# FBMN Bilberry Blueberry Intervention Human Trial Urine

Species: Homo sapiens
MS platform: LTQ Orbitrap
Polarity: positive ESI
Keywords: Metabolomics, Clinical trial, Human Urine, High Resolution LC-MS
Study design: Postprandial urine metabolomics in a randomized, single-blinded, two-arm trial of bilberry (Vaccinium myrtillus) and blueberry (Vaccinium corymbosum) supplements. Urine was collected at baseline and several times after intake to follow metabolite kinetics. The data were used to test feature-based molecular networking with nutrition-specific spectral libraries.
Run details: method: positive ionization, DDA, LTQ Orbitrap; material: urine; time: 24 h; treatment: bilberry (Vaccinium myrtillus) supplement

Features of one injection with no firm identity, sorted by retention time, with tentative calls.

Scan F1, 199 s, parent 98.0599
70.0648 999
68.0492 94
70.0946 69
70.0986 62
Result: Composition C5H8NO+; not identified further. Confidence 1.00.
Structure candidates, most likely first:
  Proline, O=C(O)C1CCCN1 as [M+H-H2O]+ (30%)
  5-methyl-6H-1,3-oxazine, CC1=CN=COC1 as [M+H]+ (5%)
  something else (65%)
Peak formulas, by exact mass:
  70.0648: C4H8N+ loss of CO
  68.0492: C4H6N+ loss of CH2O

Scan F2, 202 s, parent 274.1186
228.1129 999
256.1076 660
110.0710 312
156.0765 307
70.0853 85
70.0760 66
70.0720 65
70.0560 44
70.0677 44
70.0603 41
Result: Tentatively O=C(Cc1ccccc1)NC(Cc1cnc[nH]1)C(=O)O or a related isomer (C14H15N3O3, [M+H]+). Confidence 0.55.
Structure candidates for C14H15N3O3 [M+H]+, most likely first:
  O=C(Cc1ccccc1)NC(Cc1cnc[nH]1)C(=O)O (14%)
  something else (86%)
Peak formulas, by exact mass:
  256.1076: C14H14N3O2+ loss of H2O
  228.1129: C13H14N3O+ loss of CH2O2
  156.0765: C6H10N3O2+ loss of C8H6O
  110.0710: C5H8N3+ loss of C9H8O3

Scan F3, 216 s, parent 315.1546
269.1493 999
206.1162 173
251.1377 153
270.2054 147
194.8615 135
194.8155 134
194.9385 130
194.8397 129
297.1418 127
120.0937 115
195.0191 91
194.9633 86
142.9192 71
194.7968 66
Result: Best ion formula, uncertain: C14H23N2O6+. Confidence 0.71.
Peak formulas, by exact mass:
  269.1493: C13H21N2O4+ loss of CH2O2
  251.1377: C13H19N2O3+ loss of CH2O2 + H2O
  206.1162: C12H16NO2+ loss of C2H7NO4
  120.0937: C9H12+•

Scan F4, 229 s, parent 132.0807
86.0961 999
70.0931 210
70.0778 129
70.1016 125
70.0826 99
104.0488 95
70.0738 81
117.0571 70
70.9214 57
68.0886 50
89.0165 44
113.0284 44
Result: Composition C9H10N+; not identified further. This scan alone may not settle the call. Much of the strong signal is not assigned to this ion.

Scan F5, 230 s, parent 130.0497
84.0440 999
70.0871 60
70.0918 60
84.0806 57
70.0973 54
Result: C5H8NO3+; most likely C5H7NO3 as [M+H]+. No structure assigned. Confidence 0.85.
Structure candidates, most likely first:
  Pyroglutamic acid, O=C1CCC(C(=O)O)N1 as [M+H]+ (20%)
  4-Oxoproline, O=C1CNC(C(=O)O)C1 as [M+H]+ (7%)
  1-formylazetidine-2-carboxylic acid, O=CN1CCC1C(=O)O as [M+H]+ (7%)
  glutamic acid, NC(CCC(=O)O)C(=O)O as [M+H-H2O]+ (6%)
  something else (60%)
Peak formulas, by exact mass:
  84.0440: C4H6NO+ loss of CH2O2

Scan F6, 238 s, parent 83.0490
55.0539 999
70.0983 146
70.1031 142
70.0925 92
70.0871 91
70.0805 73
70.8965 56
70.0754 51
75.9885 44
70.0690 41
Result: Best ion formula, uncertain: C5H7O+. Confidence 0.76.
Peak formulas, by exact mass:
  55.0539: C4H7+ loss of CO

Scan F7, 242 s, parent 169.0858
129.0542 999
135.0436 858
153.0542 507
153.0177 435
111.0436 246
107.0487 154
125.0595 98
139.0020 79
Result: C9H13O3+; most likely C9H12O3 as [M+H]+. No structure assigned. Confidence 0.82.
Structure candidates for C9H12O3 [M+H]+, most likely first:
  1,3,5-Trimethoxybenzene, COc1cc(OC)cc(OC)c1 (17%)
  something else (83%)
Peak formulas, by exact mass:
  153.0542: C8H9O3+ loss of CH4
  135.0436: C8H7O2+ loss of CH6O
  129.0542: C6H9O3+ loss of C3H4
  125.0595: C7H9O2+ loss of C2H4O
  111.0436: C6H7O2+ loss of C3H6O
  107.0487: C7H7O+ loss of C2H6O2

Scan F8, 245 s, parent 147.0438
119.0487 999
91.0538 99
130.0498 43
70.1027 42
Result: Composition C9H7O2+; not identified further. This scan alone may not settle the call. Confidence 0.98.
Peak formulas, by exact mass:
  119.0487: C8H7O+ loss of CO
  91.0538: C7H7+ loss of C2O2

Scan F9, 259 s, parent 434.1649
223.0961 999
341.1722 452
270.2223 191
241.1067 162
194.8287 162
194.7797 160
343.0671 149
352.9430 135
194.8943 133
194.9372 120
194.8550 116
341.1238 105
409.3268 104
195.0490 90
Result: C18H28NO11+; most likely C18H24O11 as [M+NH4]+. No structure assigned. Much of the strong signal is not assigned to this ion.

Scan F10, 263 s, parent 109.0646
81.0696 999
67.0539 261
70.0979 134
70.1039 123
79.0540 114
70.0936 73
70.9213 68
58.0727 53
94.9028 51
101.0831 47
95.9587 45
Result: Composition C7H9O+; not identified further. This scan alone may not settle the call. Confidence 0.98.
Structure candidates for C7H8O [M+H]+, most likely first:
  Benzyl alcohol, OCc1ccccc1 (14%)
  O-Cresol, Cc1ccccc1O (4%)
  Cc1cccc(O)c1 (3%)
  p-cresol, Cc1ccc(O)cc1 (3%)
  something else (76%)
Peak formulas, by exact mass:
  81.0696: C6H9+ loss of CO
  79.0540: C6H7+ loss of CH2O
  67.0539: C5H7+ loss of C2H2O

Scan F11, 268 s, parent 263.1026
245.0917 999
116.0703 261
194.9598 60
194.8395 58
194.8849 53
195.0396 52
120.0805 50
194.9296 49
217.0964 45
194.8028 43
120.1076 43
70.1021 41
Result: C13H15N2O4+; most likely C13H14N2O4 as [M+H]+. No structure assigned. This scan alone may not settle the call. Confidence 0.77.
Peak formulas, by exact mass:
  245.0917: C13H13N2O3+ loss of H2O
  217.0964: C12H13N2O2+ loss of CH2O2
  195.0396: C8H7N2O4+ loss of C5H8
  120.0805: C8H10N+ loss of C5H5NO4
  116.0703: C5H10NO2+ loss of C8H5NO2

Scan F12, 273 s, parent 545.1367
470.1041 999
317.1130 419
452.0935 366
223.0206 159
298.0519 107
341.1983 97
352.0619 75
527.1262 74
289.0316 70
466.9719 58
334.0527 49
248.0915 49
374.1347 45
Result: C21H29N4O9S2+; most likely C21H28N4O9S2 as [M+H]+. No structure assigned. Confidence 0.86.
Structure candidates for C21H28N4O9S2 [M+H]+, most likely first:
  NC(CSSCC(NC(=O)CCC(NC(=O)Cc1ccccc1)C(=O)O)C(=O)NCC(=O)O)C(=O)O (in silico) (17%)
  something else (83%)
Peak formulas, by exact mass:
  527.1262: C21H27N4O8S2+ loss of H2O
  470.1041: C19H24N3O7S2+ loss of C2H5NO2
  452.0935: C19H22N3O6S2+ loss of C2H7NO3
  248.0915: C13H14NO4+

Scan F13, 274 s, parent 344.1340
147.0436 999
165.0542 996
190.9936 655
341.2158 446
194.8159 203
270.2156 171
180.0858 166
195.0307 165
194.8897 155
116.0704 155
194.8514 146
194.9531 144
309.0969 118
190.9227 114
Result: C15H22NO8+; most likely C15H18O8 as [M+NH4]+. No structure assigned. Confidence 0.78.
Structure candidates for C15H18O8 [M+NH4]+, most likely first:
  Coumaroyl Hexoside, O=C(C=Cc1ccc(O)cc1)OC1OC(CO)C(O)C(O)C1O (13%)
  O=C(O)C=Cc1ccc(OC2OC(CO)C(O)C(O)C2O)cc1 (3%)
  something else (84%)
Peak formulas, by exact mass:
  309.0969: C15H17O7+ loss of H2O + NH3
  180.0858: C6H14NO5+ loss of C9H8O3
  165.0542: C9H9O3+ loss of C6H13NO5
  147.0436: C9H7O2+ loss of C6H15NO6

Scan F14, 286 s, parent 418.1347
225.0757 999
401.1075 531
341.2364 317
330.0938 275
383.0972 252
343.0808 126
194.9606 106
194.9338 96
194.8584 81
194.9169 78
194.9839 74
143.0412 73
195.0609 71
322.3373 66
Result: C17H24NO11+; most likely C17H20O11 as [M+NH4]+. No structure assigned. This scan alone may not settle the call. Confidence 0.75.
Peak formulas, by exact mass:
  401.1075: C17H21O11+ loss of NH3
  383.0972: C17H19O10+ loss of H2O + NH3
  330.0938: C14H18O9+•
  225.0757: C11H13O5+ loss of C6H11NO6

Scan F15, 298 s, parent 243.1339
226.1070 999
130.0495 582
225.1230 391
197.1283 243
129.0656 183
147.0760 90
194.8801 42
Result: C11H19N2O4+; most likely C11H18N2O4 as [M+H]+. No structure assigned. Confidence 0.87.
Peak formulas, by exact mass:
  226.1070: C11H16NO4+ loss of NH3
  225.1230: C11H17N2O3+ loss of H2O
  197.1283: C10H17N2O2+ loss of CH2O2
  147.0760: C5H11N2O3+ loss of C6H8O
  130.0495: C5H8NO3+ loss of C6H11NO
  129.0656: C5H9N2O2+ loss of C6H10O2

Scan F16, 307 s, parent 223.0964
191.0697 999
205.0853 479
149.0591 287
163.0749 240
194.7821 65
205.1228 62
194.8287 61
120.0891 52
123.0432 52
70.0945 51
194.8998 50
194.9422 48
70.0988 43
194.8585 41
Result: C12H15O4+; most likely C12H14O4 as [M+H]+. No structure assigned. Confidence 0.75.
Peak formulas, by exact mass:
  205.0853: C12H13O3+ loss of H2O
  191.0697: C11H11O3+ loss of CH4O
  163.0749: C10H11O2+ loss of C2H4O2
  149.0591: C9H9O2+ loss of C3H6O2
  123.0432: C7H7O2+ loss of C5H8O2

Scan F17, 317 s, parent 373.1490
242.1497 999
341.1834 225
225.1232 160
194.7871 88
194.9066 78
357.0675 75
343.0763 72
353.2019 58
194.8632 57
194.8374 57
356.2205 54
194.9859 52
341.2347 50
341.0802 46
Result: Composition C17H25O9+; not identified further. This scan alone may not settle the call. Confidence 0.94.
Structure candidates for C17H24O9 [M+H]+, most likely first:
  Glycosylatelactone A, CCc1c(OC2OC(C(=O)O)C(O)C(O)C2O)cc(C(C)CC)oc1=O (11%)
  something else (89%)

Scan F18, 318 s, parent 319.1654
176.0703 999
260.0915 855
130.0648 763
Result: C17H23N2O4+; most likely C17H22N2O4 as [M+H]+. No structure assigned. Confidence 0.76.
Structure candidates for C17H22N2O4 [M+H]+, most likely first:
  C[N+](C)(C)CC(CC(=O)[O-])OC(=O)Cc1c[nH]c2ccccc12 (49%)
  something else (51%)
Peak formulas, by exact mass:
  260.0915: C14H14NO4+ loss of C3H9N
  176.0703: C10H10NO2+ loss of C7H13NO2
  130.0648: C9H8N+ loss of C8H15NO4

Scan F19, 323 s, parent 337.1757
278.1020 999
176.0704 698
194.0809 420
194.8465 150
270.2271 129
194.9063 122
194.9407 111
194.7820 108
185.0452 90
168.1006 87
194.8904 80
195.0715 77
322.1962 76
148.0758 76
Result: Best ion formula, uncertain: C17H25N2O5+. Another ion of the same compound would help confirm this. Confidence 0.72.
Peak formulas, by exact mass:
  278.1020: C14H16NO5+ loss of C3H9N
  194.0809: C10H12NO3+ loss of C7H13NO2
  176.0704: C10H10NO2+ loss of C7H15NO3
  168.1006: C9H14NO2+ loss of C8H11NO3
  148.0758: C9H10NO+ loss of C8H15NO4

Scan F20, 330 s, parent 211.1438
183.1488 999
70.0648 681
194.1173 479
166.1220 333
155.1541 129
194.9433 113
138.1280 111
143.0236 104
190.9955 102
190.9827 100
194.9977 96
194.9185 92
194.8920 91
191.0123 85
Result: Tentatively Cyclo(proline-leucine), CC(C)CC1NC(=O)C2CCCN2C1=O or a related isomer (C11H18N2O2, [M+H]+). Confidence 0.56.
Structure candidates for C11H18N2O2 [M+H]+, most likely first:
  Cyclo(proline-leucine), CC(C)CC1NC(=O)C2CCCN2C1=O (56%)
  CC(C)C1N=C(O)C2(C)CCCN2C1=O (3%)
  something else (41%)
Peak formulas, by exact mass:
  194.1173: C11H16NO2+ loss of NH3
  183.1488: C10H19N2O+ loss of CO
  166.1220: C10H16NO+ loss of CH3NO
  155.1541: C9H19N2+ loss of C2O2
  138.1280: C9H16N+ loss of C2H3NO2
  70.0648: C4H8N+ loss of C7H11NO2

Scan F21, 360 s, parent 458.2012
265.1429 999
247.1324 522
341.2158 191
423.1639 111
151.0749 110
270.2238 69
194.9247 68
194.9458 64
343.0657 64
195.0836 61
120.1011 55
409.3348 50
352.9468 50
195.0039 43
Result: C21H32NO10+; most likely C21H28O10 as [M+NH4]+. No structure assigned. This scan alone may not settle the call. Confidence 0.71.
Peak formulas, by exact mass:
  423.1639: C21H27O9+ loss of H2O + NH3
  343.0657: C14H15O10+ loss of C7H17N
  265.1429: C15H21O4+ loss of C6H11NO6
  247.1324: C15H19O3+
  151.0749: C9H11O2+

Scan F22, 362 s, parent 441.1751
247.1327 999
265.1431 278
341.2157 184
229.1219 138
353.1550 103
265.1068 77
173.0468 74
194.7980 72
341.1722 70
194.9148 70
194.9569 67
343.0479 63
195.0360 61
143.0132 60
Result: C21H29O10+; most likely C21H28O10 as [M+H]+. No structure assigned. Confidence 0.70.
Peak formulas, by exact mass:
  265.1431: C15H21O4+ loss of C6H8O6
  265.1068: C14H17O5+ loss of C7H12O5
  247.1327: C15H19O3+ loss of C6H10O7
  229.1219: C15H17O2+

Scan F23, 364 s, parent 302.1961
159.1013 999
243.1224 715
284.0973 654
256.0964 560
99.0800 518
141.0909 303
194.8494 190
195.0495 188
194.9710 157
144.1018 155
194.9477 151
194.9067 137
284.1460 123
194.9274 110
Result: Tentatively the lipid CAR 8:1;O (C15H27NO5, [M+H]+). This scan alone may not settle the call. Confidence 0.53.
Peak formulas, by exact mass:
  243.1224: C12H19O5+ loss of C3H9N
  159.1013: C8H15O3+ loss of C7H13NO2
  144.1018: C7H14NO2+ loss of C8H14O3
  141.0909: C8H13O2+ loss of C7H15NO3
  99.0800: C6H11O+

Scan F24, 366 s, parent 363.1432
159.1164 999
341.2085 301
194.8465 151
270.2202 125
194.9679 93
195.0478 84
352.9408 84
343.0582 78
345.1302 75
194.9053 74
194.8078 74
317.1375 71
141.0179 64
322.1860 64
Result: Best ion formula, uncertain: C19H23O7+. Confidence 0.83.
Peak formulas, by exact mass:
  317.1375: C18H21O5+ loss of CH2O2
  159.1164: C12H15+
  141.0179: C6H5O4+

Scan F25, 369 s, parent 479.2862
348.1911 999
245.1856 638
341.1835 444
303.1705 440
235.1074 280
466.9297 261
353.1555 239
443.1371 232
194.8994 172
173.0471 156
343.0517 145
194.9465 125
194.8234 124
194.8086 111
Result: Best ion formula, uncertain: C24H39N4O6+. Confidence 0.81.
Peak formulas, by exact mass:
  348.1911: C18H26N3O4+ loss of C6H13NO2
  341.1835: C17H27NO6+•
  303.1705: C17H23N2O3+ loss of C7H16N2O3
  245.1856: C12H25N2O3+
  235.1074: C12H15N2O3+
  173.0471: C10H7NO2+•

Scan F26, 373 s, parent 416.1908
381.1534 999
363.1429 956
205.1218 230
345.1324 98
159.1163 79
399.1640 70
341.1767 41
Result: C19H30NO9+; most likely C19H26O9 as [M+NH4]+. No structure assigned. Confidence 0.90.
Peak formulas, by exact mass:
  399.1640: C19H27O9+ loss of NH3
  381.1534: C19H25O8+ loss of H2O + NH3
  363.1429: C19H23O7+ loss of 2 H2O + NH3
  345.1324: C19H21O6+ loss of H9NO3
  205.1218: C13H17O2+
  159.1163: C12H15+

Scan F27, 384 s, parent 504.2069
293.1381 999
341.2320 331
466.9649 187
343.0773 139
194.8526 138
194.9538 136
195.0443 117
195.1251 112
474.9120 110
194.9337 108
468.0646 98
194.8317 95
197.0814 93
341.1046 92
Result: Best ion formula, uncertain: C22H34NO12+. Confidence 0.81.
Peak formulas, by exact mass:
  341.2320: C19H33O5+ loss of C3HNO7
  293.1381: C16H21O5+
  195.1251: C11H17NO2+•
  195.0443: C13H7O2+

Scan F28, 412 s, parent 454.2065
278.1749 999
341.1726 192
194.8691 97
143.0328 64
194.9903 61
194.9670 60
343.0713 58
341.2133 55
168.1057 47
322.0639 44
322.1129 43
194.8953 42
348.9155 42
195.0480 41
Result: Best ion formula, uncertain: C22H32NO9+. Confidence 0.80.
Peak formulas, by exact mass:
  341.1726: C21H25O4+ loss of CH7NO5
  322.1129: C12H20NO9+ loss of C10H12
  278.1749: C16H24NO3+ loss of C6H8O6
  143.0328: C6H7O4+

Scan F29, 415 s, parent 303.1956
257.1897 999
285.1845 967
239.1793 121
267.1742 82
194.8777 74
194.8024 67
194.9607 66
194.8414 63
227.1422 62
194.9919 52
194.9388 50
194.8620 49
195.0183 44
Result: Best ion formula, uncertain: C19H27O3+. Possibly formed in the source. Confidence 0.85.
Peak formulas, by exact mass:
  285.1845: C19H25O2+ loss of H2O
  267.1742: C19H23O+ loss of 2 H2O
  257.1897: C18H25O+ loss of CH2O2
  239.1793: C18H23+ loss of CH2O2 + H2O
  227.1422: C16H19O+ loss of C3H8O2
